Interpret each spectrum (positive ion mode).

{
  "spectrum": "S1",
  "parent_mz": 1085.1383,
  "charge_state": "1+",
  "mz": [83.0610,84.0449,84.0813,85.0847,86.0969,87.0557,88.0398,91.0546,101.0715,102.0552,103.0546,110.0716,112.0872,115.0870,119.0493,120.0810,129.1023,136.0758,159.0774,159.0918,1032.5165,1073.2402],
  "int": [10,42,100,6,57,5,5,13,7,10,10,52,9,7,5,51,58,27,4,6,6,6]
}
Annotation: Low-mass fragments fit 159.0918 C10H11N2+, 120.0810 C8H10N+, 115.0870 C5H11N2O+, 112.0872 C5H10N3+, 110.0716 C5H8N3+, 103.0546 C8H7+, 102.0552 C4H8NO2+, 101.0715 C4H9N2O+, 91.0546 C7H7+, 87.0557 C3H7N2O+, 86.0969 C5H12N+, 84.0813 C5H10N+, 84.0449 C4H6NO+, 83.0610 C4H7N2+. It comes off at 6.1 min.

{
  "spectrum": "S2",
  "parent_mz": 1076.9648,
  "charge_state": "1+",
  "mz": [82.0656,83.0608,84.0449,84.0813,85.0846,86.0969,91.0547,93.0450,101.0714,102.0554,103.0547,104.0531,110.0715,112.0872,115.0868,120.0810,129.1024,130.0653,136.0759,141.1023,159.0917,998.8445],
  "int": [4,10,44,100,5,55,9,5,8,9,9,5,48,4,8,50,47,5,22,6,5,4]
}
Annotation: Low-mass fragments fit 159.0917 C10H11N2+, 120.0810 C8H10N+, 115.0868 C5H11N2O+, 110.0715 C5H8N3+, 103.0547 C8H7+, 102.0554 C4H8NO2+, 101.0714 C4H9N2O+, 91.0547 C7H7+, 86.0969 C5H12N+, 84.0813 C5H10N+, 84.0449 C4H6NO+, 83.0608 C4H7N2+. It comes off at 6.1 min.

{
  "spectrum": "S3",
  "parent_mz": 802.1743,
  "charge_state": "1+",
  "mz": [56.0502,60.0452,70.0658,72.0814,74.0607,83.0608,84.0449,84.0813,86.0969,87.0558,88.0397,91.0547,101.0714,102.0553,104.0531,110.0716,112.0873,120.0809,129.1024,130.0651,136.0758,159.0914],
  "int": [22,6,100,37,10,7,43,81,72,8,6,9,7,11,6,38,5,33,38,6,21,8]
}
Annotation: Low-mass fragments fit 159.0914 C10H11N2+, 130.0651 C9H8N+, 129.1024 C6H13N2O+, 120.0809 C8H10N+, 112.0873 C5H10N3+, 110.0716 C5H8N3+, 102.0553 C4H8NO2+, 101.0714 C4H9N2O+, 91.0547 C7H7+, 88.0397 C3H6NO2+, 87.0558 C3H7N2O+, 86.0969 C5H12N+, 84.0813 C5H10N+, 84.0449 C4H6NO+, 83.0608 C4H7N2+, 74.0607 C3H8NO+, 72.0814 C4H10N+, 70.0658 C4H8N+, 60.0452 C2H6NO+, 56.0502 C3H6N+. It comes off at 6.1 min.

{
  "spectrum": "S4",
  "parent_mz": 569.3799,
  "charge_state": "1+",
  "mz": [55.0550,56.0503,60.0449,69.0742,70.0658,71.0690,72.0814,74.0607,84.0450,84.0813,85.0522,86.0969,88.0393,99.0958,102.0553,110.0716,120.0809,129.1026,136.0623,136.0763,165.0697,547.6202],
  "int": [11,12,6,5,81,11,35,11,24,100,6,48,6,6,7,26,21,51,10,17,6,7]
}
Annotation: Low-mass fragments fit 136.0763 C8H10NO+, 136.0623 C5H6N5+, 129.1026 C6H13N2O+, 120.0809 C8H10N+, 110.0716 C5H8N3+, 102.0553 C4H8NO2+, 88.0393 C3H6NO2+, 86.0969 C5H12N+, 84.0813 C5H10N+, 84.0450 C4H6NO+, 74.0607 C3H8NO+, 72.0814 C4H10N+, 70.0658 C4H8N+, 60.0449 C2H6NO+, 56.0503 C3H6N+, 55.0550 C4H7+. It comes off at 6.1 min.

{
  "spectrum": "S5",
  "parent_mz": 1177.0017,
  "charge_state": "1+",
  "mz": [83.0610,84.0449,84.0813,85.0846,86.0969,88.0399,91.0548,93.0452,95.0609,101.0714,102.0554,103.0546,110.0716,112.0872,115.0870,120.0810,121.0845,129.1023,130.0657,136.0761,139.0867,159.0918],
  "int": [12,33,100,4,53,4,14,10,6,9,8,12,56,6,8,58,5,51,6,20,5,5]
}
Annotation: Low-mass fragments fit 136.0761 C8H10NO+, 130.0657 C9H8N+, 120.0810 C8H10N+, 115.0870 C5H11N2O+, 112.0872 C5H10N3+, 110.0716 C5H8N3+, 103.0546 C8H7+, 102.0554 C4H8NO2+, 101.0714 C4H9N2O+, 95.0609 C5H7N2+, 93.0452 C5H5N2+, 91.0548 C7H7+, 86.0969 C5H12N+, 84.0813 C5H10N+, 84.0449 C4H6NO+, 83.0610 C4H7N2+. It comes off at 6.1 min.

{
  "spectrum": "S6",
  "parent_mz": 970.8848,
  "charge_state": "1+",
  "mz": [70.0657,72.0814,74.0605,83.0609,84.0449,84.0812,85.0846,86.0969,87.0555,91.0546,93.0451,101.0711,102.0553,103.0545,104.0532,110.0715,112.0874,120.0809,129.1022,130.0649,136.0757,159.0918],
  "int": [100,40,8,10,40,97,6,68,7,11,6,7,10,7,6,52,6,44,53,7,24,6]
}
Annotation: Low-mass fragments fit 159.0918 C10H11N2+, 130.0649 C9H8N+, 120.0809 C8H10N+, 112.0874 C5H10N3+, 110.0715 C5H8N3+, 103.0545 C8H7+, 102.0553 C4H8NO2+, 101.0711 C4H9N2O+, 93.0451 C5H5N2+, 91.0546 C7H7+, 87.0555 C3H7N2O+, 86.0969 C5H12N+, 84.0812 C5H10N+, 84.0449 C4H6NO+, 83.0609 C4H7N2+, 74.0605 C3H8NO+, 72.0814 C4H10N+, 70.0657 C4H8N+. It comes off at 6.1 min.

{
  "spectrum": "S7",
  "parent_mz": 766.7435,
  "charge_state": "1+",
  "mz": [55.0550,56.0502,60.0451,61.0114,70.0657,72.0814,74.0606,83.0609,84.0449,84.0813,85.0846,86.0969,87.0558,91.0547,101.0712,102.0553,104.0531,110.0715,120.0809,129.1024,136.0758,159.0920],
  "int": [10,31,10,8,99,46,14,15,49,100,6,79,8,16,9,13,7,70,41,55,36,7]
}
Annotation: Low-mass fragments fit 159.0920 C10H11N2+, 120.0809 C8H10N+, 110.0715 C5H8N3+, 102.0553 C4H8NO2+, 101.0712 C4H9N2O+, 91.0547 C7H7+, 87.0558 C3H7N2O+, 86.0969 C5H12N+, 84.0813 C5H10N+, 84.0449 C4H6NO+, 83.0609 C4H7N2+, 74.0606 C3H8NO+, 72.0814 C4H10N+, 70.0657 C4H8N+, 60.0451 C2H6NO+, 56.0502 C3H6N+, 55.0550 C4H7+. It comes off at 6.1 min.

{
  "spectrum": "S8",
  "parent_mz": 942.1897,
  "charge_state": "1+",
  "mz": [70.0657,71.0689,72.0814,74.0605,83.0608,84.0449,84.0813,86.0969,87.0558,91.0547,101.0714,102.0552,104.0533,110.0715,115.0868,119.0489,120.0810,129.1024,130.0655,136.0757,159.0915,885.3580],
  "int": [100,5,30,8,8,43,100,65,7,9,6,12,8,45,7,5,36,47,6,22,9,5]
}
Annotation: Low-mass fragments fit 159.0915 C10H11N2+, 130.0655 C9H8N+, 129.1024 C6H13N2O+, 120.0810 C8H10N+, 115.0868 C5H11N2O+, 110.0715 C5H8N3+, 102.0552 C4H8NO2+, 101.0714 C4H9N2O+, 91.0547 C7H7+, 87.0558 C3H7N2O+, 86.0969 C5H12N+, 84.0813 C5H10N+, 84.0449 C4H6NO+, 83.0608 C4H7N2+, 74.0605 C3H8NO+, 72.0814 C4H10N+, 70.0657 C4H8N+. It comes off at 6.1 min.

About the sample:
Organism or sample type: Golden Syrian hamster
Acquired on: Q Exactive Plus
Study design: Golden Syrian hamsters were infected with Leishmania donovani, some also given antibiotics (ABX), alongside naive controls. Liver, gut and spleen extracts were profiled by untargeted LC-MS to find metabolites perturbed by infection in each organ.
Material: liver
Treatment: antibiotics
Health: uninfected
Method: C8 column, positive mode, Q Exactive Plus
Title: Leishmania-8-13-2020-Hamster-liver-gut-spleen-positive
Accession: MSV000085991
